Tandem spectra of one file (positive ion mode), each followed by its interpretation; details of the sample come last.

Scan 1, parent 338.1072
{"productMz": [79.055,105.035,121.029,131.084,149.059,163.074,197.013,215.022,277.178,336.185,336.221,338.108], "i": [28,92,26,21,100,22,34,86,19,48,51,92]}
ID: [M+Na]+ of C18H18O5; best candidate, uncertain: Diethylene glycol dibenzoate, O=C(OCCOCCOC(=O)c1ccccc1)c1ccccc1. What was isolated is the M+1 isotope of that ion. Eluted at 5.2 min.

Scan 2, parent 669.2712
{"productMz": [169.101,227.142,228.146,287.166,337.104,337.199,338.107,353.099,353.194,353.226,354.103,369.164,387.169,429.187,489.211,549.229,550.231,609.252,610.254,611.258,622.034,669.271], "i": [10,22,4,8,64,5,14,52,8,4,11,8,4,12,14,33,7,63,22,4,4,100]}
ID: Ion formula probably C30H46NaO15+. Eluted at 5.3 min.

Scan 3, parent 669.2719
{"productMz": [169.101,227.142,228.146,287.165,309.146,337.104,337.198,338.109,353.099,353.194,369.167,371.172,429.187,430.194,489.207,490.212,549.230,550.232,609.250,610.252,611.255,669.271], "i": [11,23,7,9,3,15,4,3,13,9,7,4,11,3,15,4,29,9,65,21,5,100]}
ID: Assigned ions: 489.207 C24H34NaO9+, 169.101 C13H13+. Ion formula probably C30H46NaO15+. Eluted at 5.3 min.

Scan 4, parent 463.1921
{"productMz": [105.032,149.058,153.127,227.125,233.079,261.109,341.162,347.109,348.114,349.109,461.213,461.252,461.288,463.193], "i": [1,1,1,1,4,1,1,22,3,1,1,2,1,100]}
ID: Likely formula C22H32O9 ([M+Na]+, ion C22H32NaO9+). Eluted at 5.4 min.

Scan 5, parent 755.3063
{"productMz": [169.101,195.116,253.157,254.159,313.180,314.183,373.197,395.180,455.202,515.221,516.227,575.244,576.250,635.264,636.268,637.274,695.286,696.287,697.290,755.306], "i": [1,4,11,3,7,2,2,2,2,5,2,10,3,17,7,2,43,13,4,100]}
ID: Ion formula probably C34H52NaO17+. Eluted at 5.5 min.

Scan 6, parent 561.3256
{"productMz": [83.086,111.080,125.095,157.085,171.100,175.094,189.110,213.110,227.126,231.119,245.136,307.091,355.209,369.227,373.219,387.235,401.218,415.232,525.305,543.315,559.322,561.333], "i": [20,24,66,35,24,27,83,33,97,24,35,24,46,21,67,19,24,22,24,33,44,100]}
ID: Composition C28H49O11+; not identified further. This scan alone may not settle the call. Eluted at 5.6 min.

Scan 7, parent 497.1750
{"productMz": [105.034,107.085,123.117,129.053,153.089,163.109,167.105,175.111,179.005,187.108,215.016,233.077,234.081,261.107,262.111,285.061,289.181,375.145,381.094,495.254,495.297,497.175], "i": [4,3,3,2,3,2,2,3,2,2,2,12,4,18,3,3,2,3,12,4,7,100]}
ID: Likely formula C25H30O9 ([M+Na]+, ion C25H30NaO9+). Class: Benzene and substituted derivatives. This scan alone may not settle the call. Eluted at 5.6 min.

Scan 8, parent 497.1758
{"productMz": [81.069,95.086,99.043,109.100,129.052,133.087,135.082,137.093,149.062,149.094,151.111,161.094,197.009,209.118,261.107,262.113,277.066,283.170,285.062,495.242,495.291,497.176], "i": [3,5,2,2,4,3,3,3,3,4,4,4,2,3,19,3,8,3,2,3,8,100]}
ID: Likely formula C25H30O9 ([M+Na]+, ion C25H30NaO9+). Class: Benzene and substituted derivatives. This scan alone may not settle the call. Eluted at 5.6 min.

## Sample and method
Organism or sample type: Homo sapiens
Mass spectrometer: maXis
Preparation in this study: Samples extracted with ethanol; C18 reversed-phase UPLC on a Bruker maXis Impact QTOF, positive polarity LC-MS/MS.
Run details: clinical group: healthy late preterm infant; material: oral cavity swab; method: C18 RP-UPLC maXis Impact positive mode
